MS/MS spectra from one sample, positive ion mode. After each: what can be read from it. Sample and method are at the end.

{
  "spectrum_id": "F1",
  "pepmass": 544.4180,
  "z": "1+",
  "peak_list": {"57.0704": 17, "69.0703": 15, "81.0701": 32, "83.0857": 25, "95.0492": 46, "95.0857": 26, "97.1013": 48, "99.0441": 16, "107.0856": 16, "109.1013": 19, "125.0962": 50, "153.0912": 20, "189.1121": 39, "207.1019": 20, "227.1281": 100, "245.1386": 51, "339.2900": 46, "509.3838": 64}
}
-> Best ion formula, uncertain: C30H58NO7+. It comes off at 5.8 min.
Peak formulas, by exact mass: m/z 57.0704 C4H9+ | m/z 69.0703 C5H9+ | m/z 81.0701 C6H9+ | m/z 83.0857 C6H11+ | m/z 95.0492 C6H7O+ | m/z 95.0857 C7H11+ | m/z 97.1013 C7H13+ | m/z 99.0441 C5H7O2+ | m/z 107.0856 C8H11+ | m/z 109.1013 C8H13+ | m/z 153.0912 C9H13O2+ | m/z 189.1121 C9H17O4+ | m/z 207.1019 C12H15O3+ | m/z 227.1281 C12H19O4+ | m/z 245.1386 C12H21O5+ | m/z 339.2900 C21H39O3+ | m/z 509.3838 C30H53O6+

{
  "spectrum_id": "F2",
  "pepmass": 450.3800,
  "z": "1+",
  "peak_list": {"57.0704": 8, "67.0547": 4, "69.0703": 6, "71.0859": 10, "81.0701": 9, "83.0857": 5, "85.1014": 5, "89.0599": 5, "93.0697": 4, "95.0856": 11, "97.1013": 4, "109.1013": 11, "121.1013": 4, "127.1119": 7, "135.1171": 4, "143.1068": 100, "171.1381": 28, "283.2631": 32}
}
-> Best ion formula, uncertain: C24H52NO6+. It comes off at 5.8 min.
Peak formulas, by exact mass: m/z 57.0704 C4H9+ | m/z 67.0547 C5H7+ | m/z 69.0703 C5H9+ | m/z 71.0859 C5H11+ | m/z 81.0701 C6H9+ | m/z 83.0857 C6H11+ | m/z 85.1014 C6H13+ | m/z 95.0856 C7H11+ | m/z 97.1013 C7H13+ | m/z 109.1013 C8H13+ | m/z 127.1119 C8H15O+ | m/z 143.1068 C8H15O2+ | m/z 171.1381 C10H19O2+
Ranked candidates for C24H48O6 [M+NH4]+: 2-[2-[2-(2-decoxyethoxy)ethoxy]ethoxy]ethyl hexanoate, CCCCCCCCCCOCCOCCOCCOCCOC(=O)CCCCC (0.38) | something else (0.62)

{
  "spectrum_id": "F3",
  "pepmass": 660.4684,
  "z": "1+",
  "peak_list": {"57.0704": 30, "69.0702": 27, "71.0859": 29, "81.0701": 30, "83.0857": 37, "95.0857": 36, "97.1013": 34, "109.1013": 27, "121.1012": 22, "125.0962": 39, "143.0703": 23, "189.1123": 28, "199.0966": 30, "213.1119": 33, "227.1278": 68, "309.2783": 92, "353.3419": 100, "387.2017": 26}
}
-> Best ion formula, uncertain: C35H66NO10+. It comes off at 5.8 min.
Peak formulas, by exact mass: m/z 57.0704 C4H9+ | m/z 69.0702 C5H9+ | m/z 71.0859 C5H11+ | m/z 81.0701 C6H9+ | m/z 83.0857 C6H11+ | m/z 95.0857 C7H11+ | m/z 97.1013 C7H13+ | m/z 109.1013 C8H13+ | m/z 143.0703 C7H11O3+ | m/z 189.1123 C9H17O4+ | m/z 199.0966 C10H15O4+ | m/z 213.1119 C11H17O4+ | m/z 227.1278 C12H19O4+ | m/z 309.2783 C20H37O2+ | m/z 353.3419 C23H45O2+ | m/z 387.2017 C19H31O8+

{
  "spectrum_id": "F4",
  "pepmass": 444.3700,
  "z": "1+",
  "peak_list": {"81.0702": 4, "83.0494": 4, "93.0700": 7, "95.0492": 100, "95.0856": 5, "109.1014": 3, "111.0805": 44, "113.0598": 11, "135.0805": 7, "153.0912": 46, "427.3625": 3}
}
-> Best ion formula, uncertain: C25H50NO5+. It comes off at 5.8 min.
Peak formulas, by exact mass: m/z 93.0700 C7H9+ | m/z 95.0492 C6H7O+ | m/z 95.0856 C7H11+ | m/z 111.0805 C7H11O+ | m/z 113.0598 C6H9O2+ | m/z 135.0805 C9H11O+ | m/z 153.0912 C9H13O2+

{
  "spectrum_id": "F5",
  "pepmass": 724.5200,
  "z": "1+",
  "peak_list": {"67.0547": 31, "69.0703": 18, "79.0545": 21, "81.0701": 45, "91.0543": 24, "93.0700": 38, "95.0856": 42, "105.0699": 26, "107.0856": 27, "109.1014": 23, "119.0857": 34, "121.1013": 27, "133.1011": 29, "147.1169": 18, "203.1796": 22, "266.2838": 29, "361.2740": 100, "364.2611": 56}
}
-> A weak lead: PE O-34:2, C39H76NO7P, [M+Na]+. This scan alone may not settle the call. It comes off at 5.8 min.
Peak formulas, by exact mass: m/z 67.0547 C5H7+ | m/z 69.0703 C5H9+ | m/z 79.0545 C6H7+ | m/z 81.0701 C6H9+ | m/z 91.0543 C7H7+ | m/z 93.0700 C7H9+ | m/z 95.0856 C7H11+ | m/z 105.0699 C8H9+ | m/z 107.0856 C8H11+ | m/z 109.1014 C8H13+ | m/z 119.0857 C9H11+ | m/z 147.1169 C11H15+ | m/z 203.1796 C15H23+ | m/z 266.2838 C18H36N+ | m/z 361.2740 C23H37O3+

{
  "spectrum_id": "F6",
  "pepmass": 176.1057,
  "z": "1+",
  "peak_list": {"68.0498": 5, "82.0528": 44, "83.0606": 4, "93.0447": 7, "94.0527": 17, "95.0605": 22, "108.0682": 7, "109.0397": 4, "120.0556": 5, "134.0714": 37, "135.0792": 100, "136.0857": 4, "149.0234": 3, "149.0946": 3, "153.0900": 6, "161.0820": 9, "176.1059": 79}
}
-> Best ion formula, uncertain: C11H14NO+. May be an in-source fragment. It comes off at 5.8 min.

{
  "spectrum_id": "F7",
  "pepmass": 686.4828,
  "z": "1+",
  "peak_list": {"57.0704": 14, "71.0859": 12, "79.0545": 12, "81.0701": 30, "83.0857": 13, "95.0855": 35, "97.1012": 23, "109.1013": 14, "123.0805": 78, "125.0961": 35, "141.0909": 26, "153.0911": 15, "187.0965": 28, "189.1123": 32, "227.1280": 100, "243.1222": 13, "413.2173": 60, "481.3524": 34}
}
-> Best ion formula, uncertain: C37H68NO10+. It comes off at 5.9 min.
Peak formulas, by exact mass: m/z 57.0704 C4H9+ | m/z 71.0859 C5H11+ | m/z 79.0545 C6H7+ | m/z 81.0701 C6H9+ | m/z 83.0857 C6H11+ | m/z 95.0855 C7H11+ | m/z 97.1012 C7H13+ | m/z 109.1013 C8H13+ | m/z 141.0909 C8H13O2+ | m/z 153.0911 C9H13O2+ | m/z 187.0965 C9H15O4+ | m/z 189.1123 C9H17O4+ | m/z 227.1280 C12H19O4+ | m/z 243.1222 C12H19O5+ | m/z 413.2173 C21H33O8+ | m/z 481.3524 C28H49O6+

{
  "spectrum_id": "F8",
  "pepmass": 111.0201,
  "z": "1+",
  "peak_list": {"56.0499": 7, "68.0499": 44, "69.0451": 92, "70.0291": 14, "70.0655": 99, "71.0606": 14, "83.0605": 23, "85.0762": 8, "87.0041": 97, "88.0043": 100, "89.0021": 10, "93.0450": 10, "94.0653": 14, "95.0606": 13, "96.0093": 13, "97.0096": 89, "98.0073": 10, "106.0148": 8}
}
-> Not annotated. It comes off at 5.9 min.

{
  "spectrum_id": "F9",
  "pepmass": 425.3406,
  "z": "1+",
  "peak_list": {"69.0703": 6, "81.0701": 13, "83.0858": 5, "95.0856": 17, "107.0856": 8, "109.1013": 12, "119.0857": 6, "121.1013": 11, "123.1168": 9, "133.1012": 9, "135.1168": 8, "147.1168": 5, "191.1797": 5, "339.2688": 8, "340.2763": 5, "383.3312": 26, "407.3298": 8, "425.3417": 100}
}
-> The ion is C29H45O2+. Likely class: Steroids and steroid derivatives. This scan alone may not settle the call. It comes off at 5.9 min.
Peak formulas, by exact mass: m/z 69.0703 C5H9+ | m/z 81.0701 C6H9+ | m/z 83.0858 C6H11+ | m/z 95.0856 C7H11+ | m/z 107.0856 C8H11+ | m/z 109.1013 C8H13+ | m/z 119.0857 C9H11+ | m/z 123.1168 C9H15+ | m/z 135.1168 C10H15+ | m/z 147.1168 C11H15+ | m/z 191.1797 C14H23+ | m/z 339.2688 C24H35O+ | m/z 340.2763 C24H36O+• | m/z 383.3312 C27H43O+ | m/z 407.3298 C29H43O+ | m/z 425.3417 C29H45O2+ precursor

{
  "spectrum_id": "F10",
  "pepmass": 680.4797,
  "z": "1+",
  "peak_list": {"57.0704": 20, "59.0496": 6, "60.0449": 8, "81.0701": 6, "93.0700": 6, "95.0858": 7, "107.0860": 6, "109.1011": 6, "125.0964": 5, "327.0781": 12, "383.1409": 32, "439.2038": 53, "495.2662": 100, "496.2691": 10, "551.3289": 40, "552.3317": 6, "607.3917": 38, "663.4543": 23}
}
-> [M+NH4]+ of C42H63O4P, probably Tris(2,4-di-tert-butylphenyl)phosphate, CC(C)(C)c1ccc(OP(=O)(Oc2ccc(C(C)(C)C)cc2C(C)(C)C)Oc2ccc(C(C)(C)C)cc2C(C)(C)C)c(C(C)(C)C)c1. It comes off at 5.9 min.
Peak formulas, by exact mass: m/z 57.0704 C4H9+ (*C(C)(C)C) | m/z 59.0496 C3H7O+ | m/z 81.0701 C6H9+ | m/z 93.0700 C7H9+ | m/z 95.0858 C7H11+ | m/z 107.0860 C8H11+ | m/z 109.1011 C8H13+ | m/z 327.0781 C18H16O4P+ | m/z 383.1409 C22H24O4P+ | m/z 439.2038 C26H32O4P+ | m/z 495.2662 C30H40O4P+ | m/z 551.3289 C34H48O4P+ | m/z 607.3917 C38H56O4P+ | m/z 663.4543 C42H64O4P+
Ranked candidates for C42H63O4P [M+NH4]+: Tris(2,4-di-tert-butylphenyl)phosphate, CC(C)(C)c1ccc(OP(=O)(Oc2ccc(C(C)(C)C)cc2C(C)(C)C)Oc2ccc(C(C)(C)C)cc2C(C)(C)C)c(C(C)(C)C)c1 (0.82) | something else (0.18)

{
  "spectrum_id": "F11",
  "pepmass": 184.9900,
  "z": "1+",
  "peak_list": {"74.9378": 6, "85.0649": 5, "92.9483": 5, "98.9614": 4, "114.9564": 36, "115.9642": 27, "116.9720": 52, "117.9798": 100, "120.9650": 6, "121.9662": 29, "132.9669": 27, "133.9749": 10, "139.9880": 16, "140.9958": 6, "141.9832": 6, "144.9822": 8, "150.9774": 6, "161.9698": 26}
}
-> Likely inorganic or metal-containing ion. It comes off at 5.9 min.

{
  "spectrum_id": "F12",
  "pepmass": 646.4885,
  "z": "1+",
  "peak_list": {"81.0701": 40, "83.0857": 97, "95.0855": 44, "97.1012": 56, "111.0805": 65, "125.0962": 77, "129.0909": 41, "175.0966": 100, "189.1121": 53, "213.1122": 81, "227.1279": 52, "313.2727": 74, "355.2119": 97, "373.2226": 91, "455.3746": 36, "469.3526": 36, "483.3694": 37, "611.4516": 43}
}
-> Best ion formula, uncertain: C35H68NO9+. It comes off at 5.9 min.
Peak formulas, by exact mass: m/z 81.0701 C6H9+ | m/z 83.0857 C6H11+ | m/z 95.0855 C7H11+ | m/z 97.1012 C7H13+ | m/z 111.0805 C7H11O+ | m/z 129.0909 C7H13O2+ | m/z 175.0966 C8H15O4+ | m/z 189.1121 C9H17O4+ | m/z 213.1122 C11H17O4+ | m/z 227.1279 C12H19O4+ | m/z 313.2727 C19H37O3+ | m/z 355.2119 C19H31O6+ | m/z 373.2226 C19H33O7+ | m/z 455.3746 C27H51O5+ | m/z 469.3526 C27H49O6+ | m/z 483.3694 C28H51O6+ | m/z 611.4516 C35H63O8+

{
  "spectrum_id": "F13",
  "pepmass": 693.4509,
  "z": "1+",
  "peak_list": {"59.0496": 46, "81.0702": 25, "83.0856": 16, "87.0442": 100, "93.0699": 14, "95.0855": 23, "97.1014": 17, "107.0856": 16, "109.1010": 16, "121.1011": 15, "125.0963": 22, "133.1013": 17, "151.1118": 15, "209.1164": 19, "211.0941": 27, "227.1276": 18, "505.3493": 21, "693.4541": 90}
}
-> Best ion formula, uncertain: C37H66NaO10+. It comes off at 5.9 min.
Peak formulas, by exact mass: m/z 59.0496 C3H7O+ | m/z 81.0702 C6H9+ | m/z 83.0856 C6H11+ | m/z 87.0442 C4H7O2+ | m/z 93.0699 C7H9+ | m/z 95.0855 C7H11+ | m/z 97.1014 C7H13+ | m/z 107.0856 C8H11+ | m/z 109.1010 C8H13+ | m/z 151.1118 C10H15O+ | m/z 209.1164 C12H17O3+ | m/z 211.0941 C9H16NaO4+ | m/z 227.1276 C12H19O4+ | m/z 505.3493 C28H50NaO6+ | m/z 693.4541 C37H66NaO10+ precursor

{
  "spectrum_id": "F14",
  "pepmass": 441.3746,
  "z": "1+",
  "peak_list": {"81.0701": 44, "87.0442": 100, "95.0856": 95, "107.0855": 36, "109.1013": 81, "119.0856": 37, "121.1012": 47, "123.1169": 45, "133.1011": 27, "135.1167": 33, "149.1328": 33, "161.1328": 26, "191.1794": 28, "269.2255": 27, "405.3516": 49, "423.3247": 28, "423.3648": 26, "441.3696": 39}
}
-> C30H49O2+; most likely C30H48O2 as [M+H]+. No structure assigned. Likely class: Prenol lipids. This scan alone may not settle the call. It comes off at 5.9 min.
Peak formulas, by exact mass: m/z 81.0701 C6H9+ | m/z 87.0442 C4H7O2+ | m/z 95.0856 C7H11+ | m/z 107.0855 C8H11+ | m/z 109.1013 C8H13+ | m/z 119.0856 C9H11+ | m/z 123.1169 C9H15+ | m/z 135.1167 C10H15+ | m/z 149.1328 C11H17+ | m/z 161.1328 C12H17+ | m/z 191.1794 C14H23+ | m/z 269.2255 C20H29+ | m/z 405.3516 C30H45+ | m/z 423.3648 C30H47O+ | m/z 441.3696 C30H49O2+ precursor

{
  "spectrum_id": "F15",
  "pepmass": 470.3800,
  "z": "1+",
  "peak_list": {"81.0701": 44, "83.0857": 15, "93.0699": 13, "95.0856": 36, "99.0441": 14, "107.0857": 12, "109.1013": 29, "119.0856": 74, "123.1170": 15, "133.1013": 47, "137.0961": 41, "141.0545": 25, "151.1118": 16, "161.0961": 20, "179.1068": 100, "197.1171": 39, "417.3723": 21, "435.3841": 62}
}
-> Small ions: 123.1170 C9H15+, 119.0856 C9H11+, 109.1013 C8H13+, 107.0857 C8H11+, 95.0856 C7H11+, 93.0699 C7H9+, 83.0857 C6H11+, 81.0701 C6H9+. It comes off at 5.9 min.

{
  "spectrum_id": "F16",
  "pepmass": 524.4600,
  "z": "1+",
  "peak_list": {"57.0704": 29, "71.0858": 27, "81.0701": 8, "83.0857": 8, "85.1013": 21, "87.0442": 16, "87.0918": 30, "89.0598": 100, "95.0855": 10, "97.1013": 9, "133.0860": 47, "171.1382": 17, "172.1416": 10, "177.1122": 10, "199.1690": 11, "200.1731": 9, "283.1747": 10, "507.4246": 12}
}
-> Small ions: 97.1013 C7H13+, 95.0855 C7H11+, 89.0598 C4H9O2+, 87.0918 C4H11N2+, 87.0442 C4H7O2+, 85.1013 C6H13+, 83.0857 C6H11+, 81.0701 C6H9+, 71.0858 C5H11+, 57.0704 C4H9+. Often a marker: 89.0598 (polyethylene glycol unit); isomers are possible. It comes off at 6.0 min.

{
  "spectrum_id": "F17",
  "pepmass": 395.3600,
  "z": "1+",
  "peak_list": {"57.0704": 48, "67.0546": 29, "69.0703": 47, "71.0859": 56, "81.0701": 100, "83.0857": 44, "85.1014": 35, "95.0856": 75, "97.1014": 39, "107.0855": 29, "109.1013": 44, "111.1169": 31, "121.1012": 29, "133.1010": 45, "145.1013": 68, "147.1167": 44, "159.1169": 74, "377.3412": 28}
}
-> Small ions: 159.1169 C12H15+, 147.1167 C11H15+, 145.1013 C11H13+, 111.1169 C8H15+, 109.1013 C8H13+, 107.0855 C8H11+, 97.1014 C7H13+, 95.0856 C7H11+, 85.1014 C6H13+, 83.0857 C6H11+, 81.0701 C6H9+, 71.0859 C5H11+, 69.0703 C5H9+, 67.0546 C5H7+, 57.0704 C4H9+. It comes off at 6.0 min.

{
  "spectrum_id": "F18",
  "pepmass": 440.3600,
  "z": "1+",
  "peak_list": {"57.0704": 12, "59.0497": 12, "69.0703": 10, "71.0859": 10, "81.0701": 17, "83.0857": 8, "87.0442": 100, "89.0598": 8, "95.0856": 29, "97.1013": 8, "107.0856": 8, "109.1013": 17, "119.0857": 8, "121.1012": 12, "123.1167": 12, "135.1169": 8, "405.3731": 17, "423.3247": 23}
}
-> Small ions: 135.1169 C10H15+, 123.1167 C9H15+, 119.0857 C9H11+, 109.1013 C8H13+, 107.0856 C8H11+, 97.1013 C7H13+, 95.0856 C7H11+, 89.0598 C4H9O2+, 87.0442 C4H7O2+, 83.0857 C6H11+, 81.0701 C6H9+, 71.0859 C5H11+, 69.0703 C5H9+, 59.0497 C3H7O+, 57.0704 C4H9+. It comes off at 6.0 min.

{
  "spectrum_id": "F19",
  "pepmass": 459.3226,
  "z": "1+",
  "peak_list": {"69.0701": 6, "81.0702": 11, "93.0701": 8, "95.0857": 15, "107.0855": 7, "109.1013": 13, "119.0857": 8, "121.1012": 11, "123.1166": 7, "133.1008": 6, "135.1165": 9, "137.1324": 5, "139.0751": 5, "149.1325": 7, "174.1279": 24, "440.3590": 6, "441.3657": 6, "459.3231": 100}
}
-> The ion is C30H44NaO2+. This ion alone may not settle the call. It comes off at 6.0 min.
Peak formulas, by exact mass: m/z 69.0701 C5H9+ | m/z 81.0702 C6H9+ | m/z 93.0701 C7H9+ | m/z 95.0857 C7H11+ | m/z 107.0855 C8H11+ | m/z 109.1013 C8H13+ | m/z 119.0857 C9H11+ | m/z 123.1166 C9H15+ | m/z 135.1165 C10H15+ | m/z 137.1324 C10H17+ | m/z 139.0751 C8H11O2+ | m/z 149.1325 C11H17+ | m/z 459.3231 C30H44NaO2+ precursor

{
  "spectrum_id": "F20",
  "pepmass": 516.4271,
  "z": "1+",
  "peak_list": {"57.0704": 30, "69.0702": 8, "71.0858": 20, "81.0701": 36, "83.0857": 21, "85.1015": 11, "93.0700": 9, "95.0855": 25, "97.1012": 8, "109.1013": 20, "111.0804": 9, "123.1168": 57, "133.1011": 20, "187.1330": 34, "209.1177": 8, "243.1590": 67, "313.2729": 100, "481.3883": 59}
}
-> Best ion formula, uncertain: C29H58NO6+. It comes off at 6.0 min.
Peak formulas, by exact mass: m/z 57.0704 C4H9+ | m/z 69.0702 C5H9+ | m/z 71.0858 C5H11+ | m/z 81.0701 C6H9+ | m/z 83.0857 C6H11+ | m/z 85.1015 C6H13+ | m/z 93.0700 C7H9+ | m/z 95.0855 C7H11+ | m/z 97.1012 C7H13+ | m/z 109.1013 C8H13+ | m/z 111.0804 C7H11O+ | m/z 123.1168 C9H15+ | m/z 187.1330 C10H19O3+ | m/z 209.1177 C12H17O3+ | m/z 243.1590 C13H23O4+ | m/z 313.2729 C19H37O3+ | m/z 481.3883 C29H53O5+

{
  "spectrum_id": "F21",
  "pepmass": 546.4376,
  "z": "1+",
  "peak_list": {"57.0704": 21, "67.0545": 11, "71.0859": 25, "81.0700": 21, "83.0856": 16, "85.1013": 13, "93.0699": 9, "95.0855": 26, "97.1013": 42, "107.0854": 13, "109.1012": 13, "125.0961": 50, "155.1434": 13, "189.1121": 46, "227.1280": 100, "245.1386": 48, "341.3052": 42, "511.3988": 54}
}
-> C30H60NO7+; most likely C30H56O7 as [M+NH4]+. No structure assigned. Likely class: Glycerolipids. It comes off at 6.0 min.
Peak formulas, by exact mass: m/z 57.0704 C4H9+ | m/z 67.0545 C5H7+ | m/z 71.0859 C5H11+ | m/z 81.0700 C6H9+ | m/z 83.0856 C6H11+ | m/z 85.1013 C6H13+ | m/z 93.0699 C7H9+ | m/z 95.0855 C7H11+ | m/z 97.1013 C7H13+ | m/z 107.0854 C8H11+ | m/z 109.1012 C8H13+ | m/z 155.1434 C10H19O+ | m/z 189.1121 C9H17O4+ | m/z 227.1280 C12H19O4+ | m/z 245.1386 C12H21O5+ | m/z 341.3052 C21H41O3+ | m/z 511.3988 C30H55O6+

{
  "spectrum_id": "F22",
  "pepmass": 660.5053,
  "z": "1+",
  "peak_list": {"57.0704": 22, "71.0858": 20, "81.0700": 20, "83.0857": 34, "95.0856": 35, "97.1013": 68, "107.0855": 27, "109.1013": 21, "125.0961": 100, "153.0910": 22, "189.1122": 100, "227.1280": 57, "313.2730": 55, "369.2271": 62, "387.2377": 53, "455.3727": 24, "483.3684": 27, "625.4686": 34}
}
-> Best ion formula, uncertain: C36H70NO9+. It comes off at 6.0 min.
Peak formulas, by exact mass: m/z 57.0704 C4H9+ | m/z 71.0858 C5H11+ | m/z 81.0700 C6H9+ | m/z 83.0857 C6H11+ | m/z 95.0856 C7H11+ | m/z 97.1013 C7H13+ | m/z 107.0855 C8H11+ | m/z 109.1013 C8H13+ | m/z 153.0910 C9H13O2+ | m/z 189.1122 C9H17O4+ | m/z 227.1280 C12H19O4+ | m/z 313.2730 C19H37O3+ | m/z 387.2377 C20H35O7+ | m/z 455.3727 C27H51O5+ | m/z 483.3684 C28H51O6+ | m/z 625.4686 C36H65O8+

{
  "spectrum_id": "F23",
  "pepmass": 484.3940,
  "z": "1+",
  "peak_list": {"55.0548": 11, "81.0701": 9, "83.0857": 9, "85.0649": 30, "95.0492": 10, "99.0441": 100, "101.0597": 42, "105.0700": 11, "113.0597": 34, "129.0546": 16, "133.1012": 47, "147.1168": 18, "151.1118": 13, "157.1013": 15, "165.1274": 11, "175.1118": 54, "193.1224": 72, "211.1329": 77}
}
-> Best ion formula, uncertain: C26H55NNaO5+. This ion alone may not settle the call. It comes off at 6.0 min.
Peak formulas, by exact mass: m/z 55.0548 C4H7+ | m/z 81.0701 C6H9+ | m/z 83.0857 C6H11+ | m/z 85.0649 C5H9O+ | m/z 95.0492 C6H7O+ | m/z 99.0441 C5H7O2+ | m/z 101.0597 C5H9O2+ | m/z 105.0700 C8H9+ | m/z 113.0597 C6H9O2+ | m/z 129.0546 C6H9O3+ | m/z 147.1168 C11H15+ | m/z 151.1118 C10H15O+ | m/z 157.1013 C12H13+ | m/z 165.1274 C11H17O+ | m/z 175.1118 C12H15O+ | m/z 193.1224 C12H17O2+ | m/z 211.1329 C12H19O3+

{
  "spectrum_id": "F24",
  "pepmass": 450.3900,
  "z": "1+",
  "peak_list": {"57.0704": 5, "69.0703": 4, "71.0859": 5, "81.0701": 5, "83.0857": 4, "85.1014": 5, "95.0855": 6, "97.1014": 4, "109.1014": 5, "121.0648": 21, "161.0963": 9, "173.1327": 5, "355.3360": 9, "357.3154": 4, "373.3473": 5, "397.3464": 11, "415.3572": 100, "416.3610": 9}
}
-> Small ions: 109.1014 C8H13+, 95.0855 C7H11+, 57.0704 C4H9+. It comes off at 6.0 min.

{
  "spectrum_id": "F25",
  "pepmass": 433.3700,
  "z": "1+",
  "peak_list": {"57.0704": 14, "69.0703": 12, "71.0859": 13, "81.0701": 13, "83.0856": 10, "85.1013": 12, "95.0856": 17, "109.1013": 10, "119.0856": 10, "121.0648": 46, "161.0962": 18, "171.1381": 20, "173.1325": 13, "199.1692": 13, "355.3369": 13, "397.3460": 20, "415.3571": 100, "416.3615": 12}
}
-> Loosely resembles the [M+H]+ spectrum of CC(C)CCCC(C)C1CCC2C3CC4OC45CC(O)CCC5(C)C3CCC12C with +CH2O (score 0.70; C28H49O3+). Candidate ion formulas, none certain: C28H49O3+, score 0.86. Assuming C28H49O3+: main product ions: 415.3571 C28H47O2+, 397.3460 C28H45O+, 355.3369 C26H43+, 199.1692 C12H23O2+, 173.1325 C13H17+, 171.1381 C10H19O2+, 161.0962 C11H13O+, 121.0648 C8H9O+, 119.0856 C9H11+, 109.1013 C8H13+, 95.0856 C7H11+, 85.1013 C6H13+, 83.0856 C6H11+, 81.0701 C6H9+, 71.0859 C5H11+, 69.0703 C5H9+, 57.0704 C4H9+. It comes off at 6.0 min.

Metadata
Source: Homo sapiens
Acquired on: Q Exactive
Sample metadata: clinical group: healthy; method: C18 positive ESI, Q Exactive; material: vagina; extract: ethanol-water (9:1)
Study: Amerindians UrbanizationGradient
Tags: feces, urine, skin, urban
